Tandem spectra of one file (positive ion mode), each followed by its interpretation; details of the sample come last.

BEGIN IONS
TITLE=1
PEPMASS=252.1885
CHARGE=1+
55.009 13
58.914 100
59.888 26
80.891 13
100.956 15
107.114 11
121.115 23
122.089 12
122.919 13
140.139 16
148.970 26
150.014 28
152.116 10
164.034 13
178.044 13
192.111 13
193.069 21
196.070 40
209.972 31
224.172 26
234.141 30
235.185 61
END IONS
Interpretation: No confident formula. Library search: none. Elutes at 13.2 min.

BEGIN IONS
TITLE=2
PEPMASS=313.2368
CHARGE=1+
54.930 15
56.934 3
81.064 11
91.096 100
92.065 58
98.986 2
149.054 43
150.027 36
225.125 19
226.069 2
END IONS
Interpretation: Best ion formula, uncertain: C18H33O4+. This ion alone may not settle the call. Some main peaks are unassigned, so the spectrum may be mixed. Elutes at 13.4 min.

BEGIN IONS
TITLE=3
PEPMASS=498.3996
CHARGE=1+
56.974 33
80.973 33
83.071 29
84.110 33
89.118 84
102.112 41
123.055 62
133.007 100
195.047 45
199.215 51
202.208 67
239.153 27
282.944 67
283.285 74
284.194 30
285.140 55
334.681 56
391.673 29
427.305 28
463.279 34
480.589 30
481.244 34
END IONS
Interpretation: No confident formula. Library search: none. Elutes at 13.1 min.

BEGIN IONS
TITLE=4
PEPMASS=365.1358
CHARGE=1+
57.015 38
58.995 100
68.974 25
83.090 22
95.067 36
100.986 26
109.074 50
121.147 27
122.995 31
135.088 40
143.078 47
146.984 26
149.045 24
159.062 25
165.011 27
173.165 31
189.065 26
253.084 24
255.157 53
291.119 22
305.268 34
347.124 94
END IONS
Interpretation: Mass differences fit H2O to 347.124. No confident formula. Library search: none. Elutes at 13.2 min.

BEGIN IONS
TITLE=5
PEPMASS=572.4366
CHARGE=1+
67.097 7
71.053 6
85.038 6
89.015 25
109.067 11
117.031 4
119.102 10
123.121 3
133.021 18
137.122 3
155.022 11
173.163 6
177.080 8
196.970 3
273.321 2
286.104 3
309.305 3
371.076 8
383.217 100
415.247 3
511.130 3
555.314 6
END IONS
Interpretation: No confident formula. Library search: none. Elutes at 13.3 min.

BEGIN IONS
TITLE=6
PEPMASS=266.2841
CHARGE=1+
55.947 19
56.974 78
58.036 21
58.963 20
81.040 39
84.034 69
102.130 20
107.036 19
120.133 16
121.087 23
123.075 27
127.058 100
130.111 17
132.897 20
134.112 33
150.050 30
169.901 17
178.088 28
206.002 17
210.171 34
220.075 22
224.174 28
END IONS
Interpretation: Best ion formula, uncertain: C18H36N+. Elutes at 13.3 min.

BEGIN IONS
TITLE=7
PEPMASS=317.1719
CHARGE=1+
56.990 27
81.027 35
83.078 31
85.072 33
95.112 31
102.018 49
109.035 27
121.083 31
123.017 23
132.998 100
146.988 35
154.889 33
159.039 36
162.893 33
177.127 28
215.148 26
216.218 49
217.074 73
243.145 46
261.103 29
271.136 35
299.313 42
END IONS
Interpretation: No confident formula. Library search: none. Elutes at 13.5 min.

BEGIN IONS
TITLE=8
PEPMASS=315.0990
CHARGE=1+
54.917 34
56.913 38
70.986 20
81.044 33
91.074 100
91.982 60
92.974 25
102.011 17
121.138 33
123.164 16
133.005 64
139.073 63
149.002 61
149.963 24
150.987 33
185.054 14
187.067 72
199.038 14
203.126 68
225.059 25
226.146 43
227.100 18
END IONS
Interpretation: No confident formula. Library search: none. Elutes at 13.3 min.

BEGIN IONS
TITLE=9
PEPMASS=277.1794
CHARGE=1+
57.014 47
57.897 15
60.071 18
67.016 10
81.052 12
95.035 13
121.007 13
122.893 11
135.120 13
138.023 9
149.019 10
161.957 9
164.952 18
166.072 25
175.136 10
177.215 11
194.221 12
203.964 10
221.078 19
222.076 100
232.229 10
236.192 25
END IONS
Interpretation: Best ion formula, uncertain: C17H25O3+. This ion alone may not settle the call. Some main peaks are unassigned, so the spectrum may be mixed. Elutes at 13.1 min.

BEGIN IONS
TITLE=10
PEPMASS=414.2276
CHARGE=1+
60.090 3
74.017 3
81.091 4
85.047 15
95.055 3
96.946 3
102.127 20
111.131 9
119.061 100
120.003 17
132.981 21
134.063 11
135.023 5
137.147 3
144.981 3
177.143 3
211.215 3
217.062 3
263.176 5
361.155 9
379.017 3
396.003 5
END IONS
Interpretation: Composition C24H32NO5+; not identified further. This scan alone may not settle the call. Some main peaks are unassigned, so the spectrum may be mixed. Elutes at 13.1 min.

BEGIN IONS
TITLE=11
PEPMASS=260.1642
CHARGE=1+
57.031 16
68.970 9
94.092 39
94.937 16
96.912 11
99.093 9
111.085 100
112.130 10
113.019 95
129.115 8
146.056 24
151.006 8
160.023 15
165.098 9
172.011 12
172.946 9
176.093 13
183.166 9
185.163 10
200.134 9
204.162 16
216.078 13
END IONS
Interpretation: Best ion formula, uncertain: C16H22NO2+. Some main peaks are unassigned, so the spectrum may be mixed. Elutes at 13.3 min.

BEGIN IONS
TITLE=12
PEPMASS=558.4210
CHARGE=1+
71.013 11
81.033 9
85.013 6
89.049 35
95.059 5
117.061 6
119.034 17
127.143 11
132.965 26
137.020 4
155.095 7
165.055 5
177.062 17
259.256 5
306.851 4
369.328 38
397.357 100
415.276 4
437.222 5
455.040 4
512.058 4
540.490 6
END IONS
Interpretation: No confident formula. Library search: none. Elutes at 13.2 min.

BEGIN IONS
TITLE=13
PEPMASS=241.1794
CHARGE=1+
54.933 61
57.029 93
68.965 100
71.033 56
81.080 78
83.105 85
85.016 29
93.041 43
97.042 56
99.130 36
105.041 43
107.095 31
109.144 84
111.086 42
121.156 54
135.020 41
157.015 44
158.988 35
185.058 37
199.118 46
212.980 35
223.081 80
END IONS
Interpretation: No confident formula. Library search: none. Elutes at 13.1 min.

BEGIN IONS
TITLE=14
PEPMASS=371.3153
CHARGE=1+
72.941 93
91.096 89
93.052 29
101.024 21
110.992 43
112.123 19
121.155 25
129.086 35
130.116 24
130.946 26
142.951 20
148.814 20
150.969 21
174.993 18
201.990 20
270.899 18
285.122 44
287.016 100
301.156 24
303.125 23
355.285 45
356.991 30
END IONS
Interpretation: Best ion formula, uncertain: C22H43O4+. Some main peaks are unassigned, so the spectrum may be mixed. Elutes at 13.2 min.

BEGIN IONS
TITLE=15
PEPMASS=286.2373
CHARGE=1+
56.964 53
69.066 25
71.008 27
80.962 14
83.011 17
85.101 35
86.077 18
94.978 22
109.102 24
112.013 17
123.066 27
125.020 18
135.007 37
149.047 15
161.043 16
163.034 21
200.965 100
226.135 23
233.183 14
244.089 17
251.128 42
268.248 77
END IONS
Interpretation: No confident formula. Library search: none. Elutes at 13.2 min.

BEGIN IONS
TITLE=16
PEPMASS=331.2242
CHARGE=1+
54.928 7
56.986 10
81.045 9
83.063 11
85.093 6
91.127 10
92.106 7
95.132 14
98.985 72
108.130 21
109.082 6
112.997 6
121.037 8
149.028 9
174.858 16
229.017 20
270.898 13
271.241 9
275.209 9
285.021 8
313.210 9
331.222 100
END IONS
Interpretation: No confident formula. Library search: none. Elutes at 13.2 min.

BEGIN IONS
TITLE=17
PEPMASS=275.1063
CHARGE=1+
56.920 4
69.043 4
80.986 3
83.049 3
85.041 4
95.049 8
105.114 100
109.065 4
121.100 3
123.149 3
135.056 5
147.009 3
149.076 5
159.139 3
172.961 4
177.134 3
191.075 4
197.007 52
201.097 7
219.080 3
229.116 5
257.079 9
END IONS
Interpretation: Composition C19H15O2+; not identified further. This scan alone may not settle the call. Some main peaks are unassigned, so the spectrum may be mixed. Elutes at 13.1 min.

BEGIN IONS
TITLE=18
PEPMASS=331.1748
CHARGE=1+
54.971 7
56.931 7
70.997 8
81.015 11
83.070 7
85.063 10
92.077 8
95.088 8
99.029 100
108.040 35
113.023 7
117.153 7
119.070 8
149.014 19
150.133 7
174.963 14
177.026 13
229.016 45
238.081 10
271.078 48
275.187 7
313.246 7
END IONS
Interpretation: No confident formula. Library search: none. Elutes at 13.1 min.

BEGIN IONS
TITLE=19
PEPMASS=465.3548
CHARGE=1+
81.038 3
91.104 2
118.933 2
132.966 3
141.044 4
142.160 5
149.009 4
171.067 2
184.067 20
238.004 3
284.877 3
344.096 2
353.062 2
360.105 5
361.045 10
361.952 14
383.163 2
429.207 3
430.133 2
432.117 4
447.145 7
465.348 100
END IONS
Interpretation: No confident formula. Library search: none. Elutes at 13.3 min.

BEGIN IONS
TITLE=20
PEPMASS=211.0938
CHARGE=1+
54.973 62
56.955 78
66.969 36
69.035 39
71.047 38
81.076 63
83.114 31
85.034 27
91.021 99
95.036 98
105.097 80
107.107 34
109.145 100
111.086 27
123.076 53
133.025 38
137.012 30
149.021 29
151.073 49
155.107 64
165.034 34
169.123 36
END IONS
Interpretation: Mass differences fit C2H4O2 to 151.073. No confident formula. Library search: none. Elutes at 13.2 min.

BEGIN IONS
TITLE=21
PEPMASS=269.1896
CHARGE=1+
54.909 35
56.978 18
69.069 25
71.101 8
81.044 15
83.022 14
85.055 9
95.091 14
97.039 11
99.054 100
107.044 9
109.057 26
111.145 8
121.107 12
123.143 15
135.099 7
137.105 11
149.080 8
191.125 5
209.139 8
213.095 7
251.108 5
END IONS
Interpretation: No confident formula. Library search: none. Elutes at 13.1 min.

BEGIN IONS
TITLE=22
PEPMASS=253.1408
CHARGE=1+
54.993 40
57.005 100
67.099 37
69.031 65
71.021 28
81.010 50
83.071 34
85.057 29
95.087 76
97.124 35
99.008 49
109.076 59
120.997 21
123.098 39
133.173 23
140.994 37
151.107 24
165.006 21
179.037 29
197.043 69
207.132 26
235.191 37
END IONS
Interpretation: No confident formula. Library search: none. Elutes at 13.3 min.

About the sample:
Source: Homo sapiens
MS platform: Orbitrap Eclipse
Preparation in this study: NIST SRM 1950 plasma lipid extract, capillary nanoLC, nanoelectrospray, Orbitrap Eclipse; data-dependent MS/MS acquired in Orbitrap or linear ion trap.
Sample metadata: method: MS/MS in quadrupole linear ion trap; material: plasma (NIST SRM 1950 reference material)
Data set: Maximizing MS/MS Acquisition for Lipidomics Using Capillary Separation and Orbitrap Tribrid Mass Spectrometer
